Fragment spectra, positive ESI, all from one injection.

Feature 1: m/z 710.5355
57.071 14 C4H9+
60.045 8
74.097 100
75.100 4
81.070 4
95.086 7 C7H11+
109.101 5 C8H13+
191.179 17 C14H23+
282.277 5
303.232 5 C20H31O2+
Annotation?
Ion formula probably C44H72NO6+. It comes off at 670 s.

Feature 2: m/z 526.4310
57.071 5 C4H9+
74.097 26
87.045 4
89.060 100
90.063 7
133.086 50
134.089 3
177.112 10
217.008 13
327.201 6 C14H31O8+
What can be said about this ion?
Ion formula probably C27H60NO8+. Class: Organooxygen compounds. It comes off at 665 s.

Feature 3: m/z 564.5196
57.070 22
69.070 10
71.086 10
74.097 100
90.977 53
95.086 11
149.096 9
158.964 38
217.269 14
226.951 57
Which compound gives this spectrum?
Fragments with one fitting formula: 95.086 C7H11+. No formula scored well. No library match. It comes off at 664 s.

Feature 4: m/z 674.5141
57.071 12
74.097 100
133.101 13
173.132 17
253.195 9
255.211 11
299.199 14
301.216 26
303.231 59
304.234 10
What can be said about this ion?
Fragments with one fitting formula: 74.097 C4H12N+. No formula scored well. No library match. It comes off at 664 s.

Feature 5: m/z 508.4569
57.070 14 C4H9+
71.086 3
74.097 100
89.060 16
95.085 3
129.987 6
133.086 4
233.874 3
303.328 6
446.945 2
Annotation?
The ion is C28H62NO6+. A better scan would help confirm this. It comes off at 665 s.

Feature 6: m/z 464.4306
57.071 19 C4H9+
71.086 8 C5H11+
74.097 100
75.100 3
85.102 4
89.060 32
133.086 11
195.122 4
217.159 12
303.334 4
What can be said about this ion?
The ion is C26H58NO5+. A better scan would help confirm this. It comes off at 664 s.

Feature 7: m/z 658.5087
57.071 10 C4H9+
59.050 4
74.097 100
89.060 45 C4H9O2+
95.086 3
133.086 19
177.112 5 C8H17O4+
191.179 4 C14H23+
216.936 9
216.962 4
What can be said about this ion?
The ion is C33H72NO11+. Class: Organooxygen compounds. A better scan would help confirm this. It comes off at 667 s.

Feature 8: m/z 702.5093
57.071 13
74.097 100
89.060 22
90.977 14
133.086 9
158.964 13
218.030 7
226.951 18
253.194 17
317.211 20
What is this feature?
Fragments with one fitting formula: 89.060 C4H9O2+. Often a marker: 89.060 (polyethylene glycol unit); isomers are possible. No formula scored well. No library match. It comes off at 670 s.

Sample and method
Source given for the study: environmental samples
Acquired on: Q Exactive HF
Preparation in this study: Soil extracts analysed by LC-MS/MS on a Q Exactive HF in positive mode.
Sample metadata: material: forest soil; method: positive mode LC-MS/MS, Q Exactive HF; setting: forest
Study: Tuebingen Forest Soil Meta-Metabolome
Keywords: Soil, Meta-Metabolome
Accession: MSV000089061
